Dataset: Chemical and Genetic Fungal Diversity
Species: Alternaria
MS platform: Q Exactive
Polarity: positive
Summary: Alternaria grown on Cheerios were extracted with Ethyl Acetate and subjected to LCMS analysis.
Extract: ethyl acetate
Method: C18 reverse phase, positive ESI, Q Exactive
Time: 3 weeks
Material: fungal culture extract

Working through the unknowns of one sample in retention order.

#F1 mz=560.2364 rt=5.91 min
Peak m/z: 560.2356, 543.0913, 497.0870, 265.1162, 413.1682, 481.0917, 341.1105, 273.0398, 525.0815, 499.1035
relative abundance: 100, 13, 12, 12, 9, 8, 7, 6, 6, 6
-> Likely formula C29H35N3O7 ([M+Na]+, ion C29H35N3NaO7+). Likely class: Peptidomimetics. This scan alone may not settle the call. Confidence 0.91.
Fragment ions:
  m/z 560.2356 C29H35N3NaO7+ (precursor)
  m/z 413.1682 C20H26N2NaO6+
  m/z 341.1105 C16H18N2NaO5+
  m/z 273.0398 C14H9O6+
  m/z 265.1162 C11H18N2NaO4+

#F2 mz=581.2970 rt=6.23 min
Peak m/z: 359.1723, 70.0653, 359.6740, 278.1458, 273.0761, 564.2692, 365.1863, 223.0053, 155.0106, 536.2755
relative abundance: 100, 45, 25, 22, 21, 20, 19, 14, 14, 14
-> Best ion formula, uncertain: C31H41N4O7+. Confidence 0.59.
Fragment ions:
  m/z 564.2692 C31H38N3O7+
  m/z 536.2755 C30H38N3O6+
  m/z 365.1863 C22H25N2O3+
  m/z 359.1723 C18H23N4O4+
  m/z 273.0761 C15H13O5+
  m/z 70.0653 C4H8N+

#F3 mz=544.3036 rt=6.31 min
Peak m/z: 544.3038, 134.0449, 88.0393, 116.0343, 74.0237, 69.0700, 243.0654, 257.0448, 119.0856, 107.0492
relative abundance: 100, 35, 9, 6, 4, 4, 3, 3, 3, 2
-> Best ion formula, uncertain: C34H42NO5+. This scan alone may not settle the call. Confidence 0.86.
Fragment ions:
  m/z 544.3038 C34H42NO5+ (precursor)
  m/z 257.0448 C14H9O5+
  m/z 243.0654 C14H11O4+
  m/z 134.0449 C4H8NO4+
  m/z 119.0856 C9H11+
  m/z 116.0343 C4H6NO3+
  m/z 107.0492 C7H7O+
  m/z 88.0393 C3H6NO2+
  m/z 74.0237 C2H4NO2+
  m/z 69.0700 C5H9+

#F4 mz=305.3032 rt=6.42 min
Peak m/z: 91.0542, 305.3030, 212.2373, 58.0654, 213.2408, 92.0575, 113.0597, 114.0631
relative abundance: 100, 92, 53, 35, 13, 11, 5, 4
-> Benzododecinium, CCCCCCCCCCCC[N+](C)(C)Cc1ccccc1 or a close isomer (C21H38N, [M]+). Likely class: Benzene and substituted derivatives. The selected precursor is its M+1 isotope peak. Confidence 0.92.

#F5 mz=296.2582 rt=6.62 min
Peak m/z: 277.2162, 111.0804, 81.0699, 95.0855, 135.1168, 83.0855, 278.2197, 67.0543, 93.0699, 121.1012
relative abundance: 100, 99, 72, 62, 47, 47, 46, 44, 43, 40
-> Composition C18H34NO2+; not identified further. Confidence 1.00.
Fragment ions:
  m/z 135.1168 C10H15+
  m/z 111.0804 C7H11O+
  m/z 95.0855 C7H11+
  m/z 93.0699 C7H9+
  m/z 83.0855 C6H11+
  m/z 81.0699 C6H9+
  m/z 67.0543 C5H7+

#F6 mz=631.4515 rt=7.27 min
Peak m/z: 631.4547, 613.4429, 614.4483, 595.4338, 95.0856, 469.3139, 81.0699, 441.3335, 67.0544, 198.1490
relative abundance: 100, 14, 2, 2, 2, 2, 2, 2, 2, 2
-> Small ions: 95.0856 C7H11+, 81.0699 C6H9+, 67.0544 C5H7+.

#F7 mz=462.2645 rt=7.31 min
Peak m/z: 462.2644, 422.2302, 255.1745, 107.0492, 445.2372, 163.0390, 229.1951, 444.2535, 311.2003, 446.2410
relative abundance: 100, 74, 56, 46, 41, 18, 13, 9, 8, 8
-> Likely formula C29H35NO4 ([M+H]+, ion C29H36NO4+). Confidence 0.88.
Fragment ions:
  m/z 462.2644 C29H36NO4+ (precursor)
  m/z 445.2372 C29H33O4+
  m/z 444.2535 C29H34NO3+
  m/z 311.2003 C21H27O2+
  m/z 255.1745 C18H23O+
  m/z 229.1951 C17H25+
  m/z 163.0390 C9H7O3+
  m/z 107.0492 C7H7O+
Possible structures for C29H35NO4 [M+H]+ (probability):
  Xenoacremone H, C=CC1C=CC2C3CC(C)CC(C)C3C3Oc4ccc(cc4)CC4(O)CC(C(=O)N4)C(=O)C1C23, p=27%
  C=CC1C=CC2C3C(Oc4ccc(cc4)CC4(O)CC(C(=O)N4)C(=O)C13)C1CCC(C)CC21C, p=7%
  Hirsutellone E, CC=CC1C=CC2C3CC(C)CCC3C3Oc4ccc(cc4)CC4(O)CC(C(=O)N4)C(=O)C1C23, p=6%
  none of these, p=60%

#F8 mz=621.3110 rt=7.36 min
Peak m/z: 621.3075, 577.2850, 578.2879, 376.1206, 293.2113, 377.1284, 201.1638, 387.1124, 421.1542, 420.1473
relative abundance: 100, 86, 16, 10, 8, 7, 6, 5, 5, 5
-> Tentative formulas, best first: C34H45N4O5S+ 0.19.
